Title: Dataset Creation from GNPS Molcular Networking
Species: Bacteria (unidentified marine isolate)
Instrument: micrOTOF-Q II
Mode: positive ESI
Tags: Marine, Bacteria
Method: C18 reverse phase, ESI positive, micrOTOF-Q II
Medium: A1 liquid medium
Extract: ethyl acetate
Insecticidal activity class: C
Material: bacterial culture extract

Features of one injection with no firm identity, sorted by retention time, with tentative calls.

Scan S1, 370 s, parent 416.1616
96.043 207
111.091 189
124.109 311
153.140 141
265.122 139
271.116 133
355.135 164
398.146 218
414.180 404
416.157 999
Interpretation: Losses from the precursor: H2O to 398.146. Small ions: 153.140 C9H17N2+. No formula scored well. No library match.

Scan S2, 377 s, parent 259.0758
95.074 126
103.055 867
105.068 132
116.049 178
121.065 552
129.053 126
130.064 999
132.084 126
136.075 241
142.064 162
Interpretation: Ranked ion formulas (unconfirmed): C10H15N2O4S+ (score 0.29, explains 85%). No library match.

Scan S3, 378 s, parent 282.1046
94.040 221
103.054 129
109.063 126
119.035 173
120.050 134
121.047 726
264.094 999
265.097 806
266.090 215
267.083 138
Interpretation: Losses from the precursor: H2O to 264.094, C6H10O5 to 120.050. No formula scored well. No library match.
